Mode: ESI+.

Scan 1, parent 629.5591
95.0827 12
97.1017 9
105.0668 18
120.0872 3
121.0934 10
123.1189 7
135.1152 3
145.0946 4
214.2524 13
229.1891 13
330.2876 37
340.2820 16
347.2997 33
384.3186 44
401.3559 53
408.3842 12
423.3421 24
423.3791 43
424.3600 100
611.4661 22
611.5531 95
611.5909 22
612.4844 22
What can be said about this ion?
Losses from the precursor: H2O to 611.5531. By mass alone: 97.1017 C7H13+. RT = 9.7 min

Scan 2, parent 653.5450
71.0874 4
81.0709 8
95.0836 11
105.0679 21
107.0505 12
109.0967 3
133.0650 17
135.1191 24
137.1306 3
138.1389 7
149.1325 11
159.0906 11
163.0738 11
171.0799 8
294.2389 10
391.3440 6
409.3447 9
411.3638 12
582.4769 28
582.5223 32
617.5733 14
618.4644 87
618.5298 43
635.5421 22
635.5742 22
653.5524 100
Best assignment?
Losses from the precursor: HCl to 617.5733. By mass alone: 81.0709 C6H9+. RT = 9.7 min

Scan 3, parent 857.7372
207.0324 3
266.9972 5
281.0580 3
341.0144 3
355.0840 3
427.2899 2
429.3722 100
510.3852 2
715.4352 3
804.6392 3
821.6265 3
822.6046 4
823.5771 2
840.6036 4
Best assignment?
Tentative composition C58H97O4+. Another ion of the same compound would help confirm this. RT = 9.8 min.
Peak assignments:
  429.3722: C29H49O2+

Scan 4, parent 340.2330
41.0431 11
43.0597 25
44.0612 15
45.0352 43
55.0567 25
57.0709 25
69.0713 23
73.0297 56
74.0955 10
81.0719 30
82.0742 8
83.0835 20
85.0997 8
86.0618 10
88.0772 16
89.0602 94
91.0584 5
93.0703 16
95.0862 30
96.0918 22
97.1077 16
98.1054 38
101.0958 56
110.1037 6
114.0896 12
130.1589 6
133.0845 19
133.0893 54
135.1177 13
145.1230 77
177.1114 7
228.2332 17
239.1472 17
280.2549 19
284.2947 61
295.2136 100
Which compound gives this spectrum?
Tentative composition C15H34NO7+. This scan alone may not settle the call. RT = 9.9 min.
Peak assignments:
  295.2136: C14H31O6+ loss of CH3NO
  239.1472: C10H23O6+
  228.2332: C14H30NO+
  177.1114: C8H17O4+
  145.1230: C8H17O2+
  135.1177: C10H15+
  133.0845: C6H13O3+
  101.0958: C6H13O+
  95.0862: C7H11+
  93.0703: C7H9+
  89.0602: C4H9O2+
  85.0997: C6H13+
  73.0297: C3H5O2+
  69.0713: C5H9+
  57.0709: C4H9+
  45.0352: C2H5O+

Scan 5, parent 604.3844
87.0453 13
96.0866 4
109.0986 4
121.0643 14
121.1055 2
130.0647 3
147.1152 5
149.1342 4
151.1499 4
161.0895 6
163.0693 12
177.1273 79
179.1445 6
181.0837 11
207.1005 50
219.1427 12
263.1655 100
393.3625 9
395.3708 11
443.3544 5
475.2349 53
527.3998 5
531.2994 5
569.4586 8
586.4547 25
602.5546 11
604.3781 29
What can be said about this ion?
[M+NH4]+ of C34H50O8; best candidate, uncertain: Cc1cc(CCC(=O)OCCOCCOCCOC(=O)CCc2cc(C)c(O)c(C(C)(C)C)c2)cc(C(C)(C)C)c1O. Class: Benzene and substituted derivatives. RT = 9.9 min.
Peak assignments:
  604.3781: C34H54NO8+ precursor
  531.2994: C30H43O8+ loss of C4H11N
  475.2349: C26H35O8+
  443.3544: C29H47O3+
  395.3708: C29H47+
  263.1655: C16H23O3+
  207.1005: C12H15O3+
  179.1445: C12H19O+
  177.1273: C12H17O+
  151.1499: C11H19+
  149.1342: C11H17+
  121.0643: C8H9O+
  87.0453: C4H7O2+
Structure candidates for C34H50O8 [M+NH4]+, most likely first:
  53% Cc1cc(CCC(=O)OCCOCCOCCOC(=O)CCc2cc(C)c(O)c(C(C)(C)C)c2)cc(C(C)(C)C)c1O
  5% Cc1cc(O)c(C(C)(C)C)cc1CCC(=O)OCCOCCOCCOC(=O)CCc1cc(C(C)(C)C)c(O)cc1C
  42% something else

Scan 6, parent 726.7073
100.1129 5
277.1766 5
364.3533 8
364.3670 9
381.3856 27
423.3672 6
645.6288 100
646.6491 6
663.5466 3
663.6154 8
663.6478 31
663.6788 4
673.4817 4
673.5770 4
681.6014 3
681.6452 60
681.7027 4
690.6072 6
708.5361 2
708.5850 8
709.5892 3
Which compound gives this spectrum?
Losses from the precursor: C2H7N to 681.6452. By mass alone: 100.1129 C6H14N+. RT = 9.9 min

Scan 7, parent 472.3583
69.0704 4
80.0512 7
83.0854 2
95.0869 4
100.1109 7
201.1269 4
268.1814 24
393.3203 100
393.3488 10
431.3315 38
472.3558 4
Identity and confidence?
By mass alone: 100.1109 C6H14N+, 80.0512 C5H6N+. RT = 10.0 min

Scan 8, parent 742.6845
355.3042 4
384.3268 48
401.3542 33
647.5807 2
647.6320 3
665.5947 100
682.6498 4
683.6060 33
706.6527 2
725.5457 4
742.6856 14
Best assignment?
Tentative formulas, best first: C47H88N3O3+ (score 0.36, explains 82%). RT = 10.1 min

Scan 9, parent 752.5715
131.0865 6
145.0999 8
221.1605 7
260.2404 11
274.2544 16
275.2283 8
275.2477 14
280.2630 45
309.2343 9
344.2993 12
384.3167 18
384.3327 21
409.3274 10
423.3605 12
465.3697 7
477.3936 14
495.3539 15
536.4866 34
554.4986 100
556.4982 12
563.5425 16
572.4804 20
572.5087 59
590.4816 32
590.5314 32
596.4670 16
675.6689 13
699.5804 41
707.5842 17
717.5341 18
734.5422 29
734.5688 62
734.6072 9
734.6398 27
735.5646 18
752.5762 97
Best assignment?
Losses from the precursor: H2O + NH3 to 717.5341, C6H12O6 to 572.5087. By mass alone: 131.0865 C10H11+. RT = 10.1 min

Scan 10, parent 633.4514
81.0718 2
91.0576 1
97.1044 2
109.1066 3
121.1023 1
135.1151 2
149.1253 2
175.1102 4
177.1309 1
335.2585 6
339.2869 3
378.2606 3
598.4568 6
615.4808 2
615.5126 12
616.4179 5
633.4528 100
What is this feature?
Composition C39H62NaO5+; not identified further. Another ion of the same compound would help confirm this. RT = 10.1 min

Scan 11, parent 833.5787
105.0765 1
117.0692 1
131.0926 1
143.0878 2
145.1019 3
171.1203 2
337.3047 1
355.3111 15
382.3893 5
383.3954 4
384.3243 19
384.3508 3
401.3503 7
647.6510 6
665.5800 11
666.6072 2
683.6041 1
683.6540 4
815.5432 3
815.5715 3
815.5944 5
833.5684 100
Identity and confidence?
Losses from the precursor: H2O to 815.5715. By mass alone: 145.1019 C11H13+. RT = 10.1 min

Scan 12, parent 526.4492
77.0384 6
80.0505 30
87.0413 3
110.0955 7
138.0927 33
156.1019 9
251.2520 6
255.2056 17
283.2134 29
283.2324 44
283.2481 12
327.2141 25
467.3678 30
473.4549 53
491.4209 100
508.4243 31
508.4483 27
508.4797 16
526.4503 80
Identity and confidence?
Composition C31H60NO5+; not identified further. This scan alone may not settle the call. RT = 10.2 min

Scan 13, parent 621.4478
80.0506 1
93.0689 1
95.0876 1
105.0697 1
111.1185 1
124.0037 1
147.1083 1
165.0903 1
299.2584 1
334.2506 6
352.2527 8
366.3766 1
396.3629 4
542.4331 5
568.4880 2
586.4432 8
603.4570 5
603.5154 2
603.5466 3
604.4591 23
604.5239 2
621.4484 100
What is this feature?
Tentative composition C38H62NaO5+. Another ion of the same compound would help confirm this. RT = 10.2 min

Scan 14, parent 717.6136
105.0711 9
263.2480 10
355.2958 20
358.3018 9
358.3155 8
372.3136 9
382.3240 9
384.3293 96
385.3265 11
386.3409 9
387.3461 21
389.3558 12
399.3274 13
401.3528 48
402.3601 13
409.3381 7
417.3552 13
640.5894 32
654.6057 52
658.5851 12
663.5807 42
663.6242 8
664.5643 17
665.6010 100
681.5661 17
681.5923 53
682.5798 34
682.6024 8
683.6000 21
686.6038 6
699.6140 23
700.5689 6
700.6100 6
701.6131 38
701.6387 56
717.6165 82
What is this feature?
Losses from the precursor: H2O + NH3 to 682.5798, 2 H2O to 681.5923, 3 H2O to 663.5807. RT = 10.3 min

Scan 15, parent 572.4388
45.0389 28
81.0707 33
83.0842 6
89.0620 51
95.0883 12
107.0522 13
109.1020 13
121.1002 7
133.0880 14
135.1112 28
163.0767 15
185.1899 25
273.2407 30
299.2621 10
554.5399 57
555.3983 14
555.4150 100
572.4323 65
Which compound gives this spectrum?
Losses from the precursor: NH3 to 555.4150. By mass alone: 109.1020 C8H13+, 83.0842 C6H11+, 81.0707 C6H9+. RT = 10.3 min

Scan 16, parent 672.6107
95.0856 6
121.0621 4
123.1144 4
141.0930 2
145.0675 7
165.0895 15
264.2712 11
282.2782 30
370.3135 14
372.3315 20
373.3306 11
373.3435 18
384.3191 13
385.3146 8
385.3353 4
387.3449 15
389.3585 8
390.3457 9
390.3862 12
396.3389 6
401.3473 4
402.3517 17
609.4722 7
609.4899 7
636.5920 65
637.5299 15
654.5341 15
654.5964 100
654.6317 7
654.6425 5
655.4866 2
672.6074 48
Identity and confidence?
Losses from the precursor: H2O to 654.5964, 2 H2O to 636.5920. RT = 10.3 min

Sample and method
Source given for the study: unidentified soil organisms
Acquired on: TripleTOF 5600
Method: positive mode, TripleTOF 5600
Material: soil
Dataset: Nitrogen deposition soil samples
